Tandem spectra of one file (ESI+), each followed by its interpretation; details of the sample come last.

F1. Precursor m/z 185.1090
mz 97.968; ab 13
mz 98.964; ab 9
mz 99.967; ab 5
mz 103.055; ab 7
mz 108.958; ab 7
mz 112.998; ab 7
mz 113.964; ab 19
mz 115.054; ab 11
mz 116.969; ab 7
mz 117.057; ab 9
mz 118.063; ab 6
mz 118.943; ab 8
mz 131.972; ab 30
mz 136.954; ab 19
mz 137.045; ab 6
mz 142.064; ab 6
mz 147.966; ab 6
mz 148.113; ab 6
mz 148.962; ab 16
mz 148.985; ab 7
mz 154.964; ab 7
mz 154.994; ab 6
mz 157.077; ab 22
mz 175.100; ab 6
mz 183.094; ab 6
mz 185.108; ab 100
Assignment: Mass differences fit C2H4 to 157.077. By mass alone: 115.054 C9H7+, 103.055 C8H7+. Retention time: 2.3 min.

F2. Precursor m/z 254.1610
mz 125.071; ab 8; id C6H9N2O+
mz 137.045; ab 4; id C5H5N4O+
mz 138.054; ab 5; id C7H8NO2+
mz 141.020; ab 6
mz 167.116; ab 22
mz 194.131; ab 8
mz 195.112; ab 100; id C10H15N2O2+
mz 196.110; ab 10
mz 209.131; ab 5
mz 254.160; ab 11; id C11H20N5O2+ (precursor)
Assignment: [M+H]+ of C11H19N5O2; a weak lead is Verpacamide A, NC(N)=NCCCC1NC(=O)C2CCCN2C1=O or something close to it. Likely class: Carboxylic acids and derivatives. Retention time: 0.5 min.
Structure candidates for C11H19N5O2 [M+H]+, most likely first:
Verpacamide A, NC(N)=NCCCC1NC(=O)C2CCCN2C1=O, p=67%
none of these, p=33%

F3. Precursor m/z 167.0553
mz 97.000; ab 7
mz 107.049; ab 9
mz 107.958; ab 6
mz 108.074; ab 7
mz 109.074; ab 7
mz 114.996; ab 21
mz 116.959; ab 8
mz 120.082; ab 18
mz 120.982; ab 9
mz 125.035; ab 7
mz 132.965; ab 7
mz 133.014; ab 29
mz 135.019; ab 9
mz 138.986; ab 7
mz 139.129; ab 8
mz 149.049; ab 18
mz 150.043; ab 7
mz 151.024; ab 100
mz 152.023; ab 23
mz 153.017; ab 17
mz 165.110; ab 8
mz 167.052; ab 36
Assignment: Candidate ion formulas, none certain: C6H7N4O2+ (29% of fragment height). Retention time: 3.2 min.

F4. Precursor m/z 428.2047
mz 104.107; ab 17; id C5H14NO+
mz 184.074; ab 100
mz 185.075; ab 10
mz 205.129; ab 4
mz 258.110; ab 8; id C8H21NO6P+
mz 365.232; ab 4
mz 410.177; ab 5
Assignment: Probably LPC 9:1;O2, C17H34NO9P, as [M+H]+. Retention time: 2.9 min.

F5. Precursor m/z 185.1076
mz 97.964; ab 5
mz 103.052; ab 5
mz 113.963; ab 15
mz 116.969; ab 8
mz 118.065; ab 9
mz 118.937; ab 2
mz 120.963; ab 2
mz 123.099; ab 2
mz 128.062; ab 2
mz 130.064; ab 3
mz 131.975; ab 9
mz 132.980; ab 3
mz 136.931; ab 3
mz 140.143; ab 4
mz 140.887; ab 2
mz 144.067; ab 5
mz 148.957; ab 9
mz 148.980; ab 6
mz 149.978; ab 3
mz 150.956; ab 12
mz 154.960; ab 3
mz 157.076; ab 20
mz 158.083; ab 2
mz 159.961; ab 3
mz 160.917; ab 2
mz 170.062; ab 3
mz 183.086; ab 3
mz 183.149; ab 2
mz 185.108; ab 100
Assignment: Tentative composition C12H13N2+. Retention time: 2.5 min.

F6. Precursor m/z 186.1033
mz 103.054; ab 6; id C8H7+
mz 113.966; ab 3
mz 115.059; ab 4
mz 116.974; ab 6
mz 117.979; ab 3
mz 118.074; ab 3
mz 118.972; ab 3
mz 124.895; ab 3
mz 129.051; ab 3
mz 130.063; ab 11; id C9H8N+
mz 132.979; ab 4
mz 134.065; ab 4
mz 135.961; ab 4
mz 139.123; ab 3
mz 140.051; ab 5
mz 142.135; ab 4
mz 142.158; ab 7
mz 143.046; ab 3
mz 143.917; ab 3
mz 144.067; ab 19
mz 145.079; ab 4
mz 146.061; ab 5
mz 150.958; ab 5
mz 153.085; ab 4
mz 157.075; ab 7; id C10H9N2+
mz 159.098; ab 7
mz 160.112; ab 3
mz 162.915; ab 4
mz 163.916; ab 5
mz 169.995; ab 3
mz 170.074; ab 18
mz 171.077; ab 45
mz 172.086; ab 10; id C10H10N3+
mz 184.089; ab 16
mz 186.101; ab 100; id C11H12N3+ (precursor)
Assignment: C11H12N3+; most likely C11H11N3 as [M+H]+. No structure assigned. A better scan would help confirm this. Retention time: 3.7 min.
Structure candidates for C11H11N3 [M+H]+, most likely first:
N-methyl-5-phenylpyrimidin-2-amine, CNc1ncc(-c2ccccc2)cn1, p=34%
none of these, p=66%

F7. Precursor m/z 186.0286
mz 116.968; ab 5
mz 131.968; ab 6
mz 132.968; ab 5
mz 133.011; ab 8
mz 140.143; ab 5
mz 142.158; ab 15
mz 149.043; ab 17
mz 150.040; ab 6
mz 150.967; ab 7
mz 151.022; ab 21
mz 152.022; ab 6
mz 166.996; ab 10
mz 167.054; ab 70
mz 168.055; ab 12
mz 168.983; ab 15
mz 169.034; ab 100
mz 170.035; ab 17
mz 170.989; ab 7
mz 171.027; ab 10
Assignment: Not annotated. Retention time: 3.2 min.

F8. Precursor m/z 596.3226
mz 126.024; ab 7
mz 148.005; ab 100; id C4H6NO3S+
mz 149.002; ab 10; id C6H6NaOS+
mz 161.125; ab 7
mz 173.123; ab 9
mz 173.981; ab 7; id C3H5NNaO4S+
mz 184.073; ab 11
mz 195.119; ab 9; id C12H19S+
mz 201.097; ab 9
mz 204.026; ab 20; id C8H7NNaO4+
mz 211.150; ab 7; id C13H23S+
mz 228.030; ab 13
mz 273.104; ab 8
mz 295.111; ab 7
mz 373.268; ab 12; id C22H38NaO3+
mz 382.160; ab 7
mz 398.127; ab 7
mz 410.159; ab 7; id C18H29NNaO6S+
mz 417.247; ab 7
mz 430.214; ab 7
mz 444.230; ab 7
mz 514.277; ab 7
mz 518.399; ab 7
mz 524.279; ab 25
mz 525.269; ab 14
mz 542.287; ab 66
mz 543.294; ab 19
mz 544.301; ab 10
mz 552.255; ab 8; id C26H43NNaO8S+
mz 560.308; ab 13
mz 561.264; ab 7
mz 561.307; ab 8
mz 570.223; ab 7
mz 578.246; ab 12
mz 581.228; ab 7
mz 593.310; ab 8
Assignment: Likely CC(CCC(O)C(C)C(=O)NCCS(=O)(=O)O)C1CCC2C3C(O)CC4CC(O)CCC4(C)C3CC(O)C12C or a close isomer (C29H51NO8S, [M+Na]+). Likely class: Steroids and steroid derivatives. Retention time: 4.0 min.
Structure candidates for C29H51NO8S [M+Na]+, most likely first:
CC(CCC(O)C(C)C(=O)NCCS(=O)(=O)O)C1CCC2C3C(O)CC4CC(O)CCC4(C)C3CC(O)C12C, p=10%
none of these, p=90%

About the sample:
Source given for the study: animalia
MS platform: maXis
Preparation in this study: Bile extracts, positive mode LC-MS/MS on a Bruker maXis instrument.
Material: bile
Method: positive mode LC-MS/MS, maXis
Data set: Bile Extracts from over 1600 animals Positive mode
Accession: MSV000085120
